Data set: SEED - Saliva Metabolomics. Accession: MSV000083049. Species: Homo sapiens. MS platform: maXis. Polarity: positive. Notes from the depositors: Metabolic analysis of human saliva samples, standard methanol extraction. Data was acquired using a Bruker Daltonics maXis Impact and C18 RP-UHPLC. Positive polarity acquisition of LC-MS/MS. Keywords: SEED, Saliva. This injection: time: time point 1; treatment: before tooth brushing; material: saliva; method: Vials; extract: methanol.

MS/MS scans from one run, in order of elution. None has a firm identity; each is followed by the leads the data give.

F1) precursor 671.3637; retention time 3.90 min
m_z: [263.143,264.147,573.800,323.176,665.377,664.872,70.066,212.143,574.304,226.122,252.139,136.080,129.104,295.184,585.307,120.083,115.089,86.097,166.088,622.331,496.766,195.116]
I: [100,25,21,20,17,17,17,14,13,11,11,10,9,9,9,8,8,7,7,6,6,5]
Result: Fragments with one fitting formula: 129.104 C6H13N2O+, 86.097 C5H12N+, 70.066 C4H8N+. Possible markers: 70.066 (proline immonium). No confident formula. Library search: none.

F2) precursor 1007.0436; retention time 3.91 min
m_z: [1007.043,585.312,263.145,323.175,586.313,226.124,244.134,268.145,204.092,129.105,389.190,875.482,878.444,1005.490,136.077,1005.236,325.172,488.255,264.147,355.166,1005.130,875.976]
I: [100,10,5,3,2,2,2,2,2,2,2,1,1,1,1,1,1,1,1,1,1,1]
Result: Fragments with one fitting formula: 136.077 C8H10NO+. No confident formula. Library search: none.

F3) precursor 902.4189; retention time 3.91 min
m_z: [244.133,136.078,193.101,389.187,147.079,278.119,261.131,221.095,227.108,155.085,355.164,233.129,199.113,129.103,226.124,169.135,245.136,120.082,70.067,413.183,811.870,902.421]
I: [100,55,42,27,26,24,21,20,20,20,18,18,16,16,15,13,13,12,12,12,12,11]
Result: Fragments with one fitting formula: 169.135 C9H17N2O+, 120.082 C8H10N+. No confident formula. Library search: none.

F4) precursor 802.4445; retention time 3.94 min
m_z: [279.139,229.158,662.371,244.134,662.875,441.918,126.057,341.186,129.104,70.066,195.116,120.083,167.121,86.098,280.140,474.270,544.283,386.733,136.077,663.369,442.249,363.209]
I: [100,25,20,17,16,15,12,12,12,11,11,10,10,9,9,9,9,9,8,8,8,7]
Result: Fragments with one fitting formula: 136.077 C8H10NO+, 129.104 C6H13N2O+, 126.057 C6H8NO2+, 86.098 C5H12N+, 70.066 C4H8N+. No confident formula. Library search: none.

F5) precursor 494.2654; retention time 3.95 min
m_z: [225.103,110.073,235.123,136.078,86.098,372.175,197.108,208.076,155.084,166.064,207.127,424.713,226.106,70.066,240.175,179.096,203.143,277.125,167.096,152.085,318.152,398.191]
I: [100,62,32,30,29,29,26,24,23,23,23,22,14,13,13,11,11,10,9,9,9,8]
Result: Fragments with one fitting formula: 86.098 C5H12N+, 70.066 C4H8N+. Possible markers: 86.098 (leucine or isoleucine immonium). No confident formula. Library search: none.

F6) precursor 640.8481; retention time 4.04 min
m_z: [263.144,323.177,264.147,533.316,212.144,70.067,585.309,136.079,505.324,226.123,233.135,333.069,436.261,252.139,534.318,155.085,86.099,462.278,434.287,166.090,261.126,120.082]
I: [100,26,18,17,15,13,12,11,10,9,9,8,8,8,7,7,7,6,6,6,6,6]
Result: Fragments with one fitting formula: 120.082 C8H10N+, 70.067 C4H8N+. No confident formula. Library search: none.

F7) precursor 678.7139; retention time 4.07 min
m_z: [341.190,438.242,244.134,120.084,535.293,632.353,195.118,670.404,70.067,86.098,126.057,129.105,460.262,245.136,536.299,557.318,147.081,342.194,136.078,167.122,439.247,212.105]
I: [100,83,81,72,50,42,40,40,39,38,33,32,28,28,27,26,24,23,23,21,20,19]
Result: No confident formula. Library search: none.

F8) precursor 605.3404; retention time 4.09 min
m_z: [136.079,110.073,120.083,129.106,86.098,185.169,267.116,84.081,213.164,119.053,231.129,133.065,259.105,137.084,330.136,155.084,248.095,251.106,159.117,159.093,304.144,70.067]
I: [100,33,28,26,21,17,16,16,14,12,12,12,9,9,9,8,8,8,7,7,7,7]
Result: Tentative composition C27H49N4O11+. The call may need more than this one scan. Some main peaks are unassigned, so the spectrum may be mixed.

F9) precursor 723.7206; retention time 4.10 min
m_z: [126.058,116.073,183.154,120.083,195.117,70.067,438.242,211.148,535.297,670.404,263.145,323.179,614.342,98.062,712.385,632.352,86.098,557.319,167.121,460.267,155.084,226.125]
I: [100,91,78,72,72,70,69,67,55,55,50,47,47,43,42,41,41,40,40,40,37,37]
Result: Fragments with one fitting formula: 86.098 C5H12N+, 70.067 C4H8N+. Possible markers: 86.098 (leucine or isoleucine immonium), 70.067 (proline immonium). No confident formula. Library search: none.

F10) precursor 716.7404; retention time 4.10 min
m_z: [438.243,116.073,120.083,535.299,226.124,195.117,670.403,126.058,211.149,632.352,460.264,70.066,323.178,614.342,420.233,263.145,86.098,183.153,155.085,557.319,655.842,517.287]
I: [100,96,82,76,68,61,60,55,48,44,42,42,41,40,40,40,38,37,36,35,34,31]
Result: Fragments with one fitting formula: 86.098 C5H12N+, 70.066 C4H8N+. Possible markers: 86.098 (leucine or isoleucine immonium), 70.066 (proline immonium). No confident formula. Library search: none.

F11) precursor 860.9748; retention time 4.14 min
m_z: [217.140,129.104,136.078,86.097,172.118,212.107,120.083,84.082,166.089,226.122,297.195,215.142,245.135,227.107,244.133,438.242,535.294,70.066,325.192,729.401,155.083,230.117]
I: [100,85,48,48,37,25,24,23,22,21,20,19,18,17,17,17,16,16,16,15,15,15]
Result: Fragments with one fitting formula: 129.104 C6H13N2O+, 86.097 C5H12N+, 84.082 C5H10N+, 70.066 C4H8N+. Possible markers: 86.097 (leucine or isoleucine immonium), 84.082 (lysine or pipecolate immonium), 70.066 (proline immonium). No confident formula. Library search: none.

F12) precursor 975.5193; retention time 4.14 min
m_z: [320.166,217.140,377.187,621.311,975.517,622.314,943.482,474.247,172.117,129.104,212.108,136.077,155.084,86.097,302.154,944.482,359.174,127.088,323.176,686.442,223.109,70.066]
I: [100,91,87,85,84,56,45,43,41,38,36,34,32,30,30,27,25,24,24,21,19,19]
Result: Losses from the precursor: CH5N to 944.482. Fragments with one fitting formula: 136.077 C8H10NO+, 129.104 C6H13N2O+, 127.088 C6H11N2O+, 86.097 C5H12N+, 70.066 C4H8N+. Possible markers: 136.077 (tyrosine immonium), 86.097 (leucine or isoleucine immonium), 70.066 (proline immonium). No confident formula. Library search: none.

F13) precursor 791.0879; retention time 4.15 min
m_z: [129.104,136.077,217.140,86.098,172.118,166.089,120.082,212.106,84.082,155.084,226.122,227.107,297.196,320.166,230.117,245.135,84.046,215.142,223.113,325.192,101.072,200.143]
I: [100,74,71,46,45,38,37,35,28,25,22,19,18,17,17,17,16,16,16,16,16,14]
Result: Fragments with one fitting formula: 136.077 C8H10NO+, 120.082 C8H10N+, 101.072 C4H9N2O+, 86.098 C5H12N+, 84.082 C5H10N+, 84.046 C4H6NO+. Possible markers: 136.077 (tyrosine immonium), 120.082 (phenylalanine immonium), 86.098 (leucine or isoleucine immonium). No confident formula. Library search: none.

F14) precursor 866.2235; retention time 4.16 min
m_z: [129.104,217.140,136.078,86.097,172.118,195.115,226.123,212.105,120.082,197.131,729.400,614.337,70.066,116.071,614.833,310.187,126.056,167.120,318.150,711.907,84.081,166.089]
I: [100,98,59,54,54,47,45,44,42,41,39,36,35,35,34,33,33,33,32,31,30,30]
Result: Fragments with one fitting formula: 167.120 C9H15N2O+, 120.082 C8H10N+, 116.071 C5H10NO2+, 86.097 C5H12N+, 84.081 C5H10N+, 70.066 C4H8N+. Possible markers: 120.082 (phenylalanine immonium), 86.097 (leucine or isoleucine immonium), 84.081 (lysine or pipecolate immonium). No confident formula. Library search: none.

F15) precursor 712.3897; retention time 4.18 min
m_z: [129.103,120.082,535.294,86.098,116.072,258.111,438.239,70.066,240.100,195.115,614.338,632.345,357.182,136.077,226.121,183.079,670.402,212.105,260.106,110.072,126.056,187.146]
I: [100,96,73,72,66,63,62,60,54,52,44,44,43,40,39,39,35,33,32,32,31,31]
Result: Fragments with one fitting formula: 136.077 C8H10NO+, 129.103 C6H13N2O+, 126.056 C6H8NO2+, 120.082 C8H10N+, 116.072 C5H10NO2+, 86.098 C5H12N+, 70.066 C4H8N+. Possible markers: 136.077 (tyrosine immonium), 120.082 (phenylalanine immonium), 86.098 (leucine or isoleucine immonium). No confident formula. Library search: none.

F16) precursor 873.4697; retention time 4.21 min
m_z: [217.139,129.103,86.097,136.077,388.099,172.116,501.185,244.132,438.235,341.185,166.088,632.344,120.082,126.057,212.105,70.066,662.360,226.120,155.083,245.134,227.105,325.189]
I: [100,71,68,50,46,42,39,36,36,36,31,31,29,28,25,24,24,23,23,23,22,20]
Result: Fragments with one fitting formula: 136.077 C8H10NO+, 126.057 C6H8NO2+, 120.082 C8H10N+, 86.097 C5H12N+, 70.066 C4H8N+. Possible markers: 136.077 (tyrosine immonium), 120.082 (phenylalanine immonium), 86.097 (leucine or isoleucine immonium). No confident formula. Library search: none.

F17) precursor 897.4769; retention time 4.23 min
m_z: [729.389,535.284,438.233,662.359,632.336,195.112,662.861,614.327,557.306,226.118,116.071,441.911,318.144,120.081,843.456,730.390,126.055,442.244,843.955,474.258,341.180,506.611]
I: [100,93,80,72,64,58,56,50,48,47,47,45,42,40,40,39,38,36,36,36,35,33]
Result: Fragments with one fitting formula: 116.071 C5H10NO2+. No confident formula. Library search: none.

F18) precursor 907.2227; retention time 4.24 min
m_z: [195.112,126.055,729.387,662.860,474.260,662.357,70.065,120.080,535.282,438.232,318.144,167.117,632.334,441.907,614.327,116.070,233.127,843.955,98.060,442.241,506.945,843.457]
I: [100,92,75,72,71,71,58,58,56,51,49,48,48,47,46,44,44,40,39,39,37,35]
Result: Fragments with one fitting formula: 116.070 C5H10NO2+, 70.065 C4H8N+. Possible markers: 70.065 (proline immonium). No confident formula. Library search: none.

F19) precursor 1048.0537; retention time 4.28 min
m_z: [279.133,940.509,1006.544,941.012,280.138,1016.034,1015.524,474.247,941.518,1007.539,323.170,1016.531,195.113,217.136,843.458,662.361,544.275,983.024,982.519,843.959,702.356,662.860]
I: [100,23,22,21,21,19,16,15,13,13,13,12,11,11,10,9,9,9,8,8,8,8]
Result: Losses from the precursor: CH4O to 1016.034. No confident formula. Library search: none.

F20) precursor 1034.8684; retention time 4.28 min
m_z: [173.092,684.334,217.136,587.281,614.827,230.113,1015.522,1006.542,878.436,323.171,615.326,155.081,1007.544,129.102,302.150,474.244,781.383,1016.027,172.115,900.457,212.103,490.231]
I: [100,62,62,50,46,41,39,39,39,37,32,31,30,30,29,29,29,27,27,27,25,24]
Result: No confident formula. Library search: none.

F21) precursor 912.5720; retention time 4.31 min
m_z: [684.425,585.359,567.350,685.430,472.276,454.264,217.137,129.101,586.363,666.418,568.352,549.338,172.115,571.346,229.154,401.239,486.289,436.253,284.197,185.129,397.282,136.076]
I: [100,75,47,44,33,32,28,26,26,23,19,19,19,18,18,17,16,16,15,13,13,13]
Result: No confident formula. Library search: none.

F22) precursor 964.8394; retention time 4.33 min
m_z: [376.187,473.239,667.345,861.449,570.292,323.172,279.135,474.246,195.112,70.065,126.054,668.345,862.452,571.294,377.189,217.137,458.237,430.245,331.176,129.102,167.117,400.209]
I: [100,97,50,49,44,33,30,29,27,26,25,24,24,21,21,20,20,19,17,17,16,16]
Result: Fragments with one fitting formula: 70.065 C4H8N+. Possible markers: 70.065 (proline immonium). No confident formula. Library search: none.
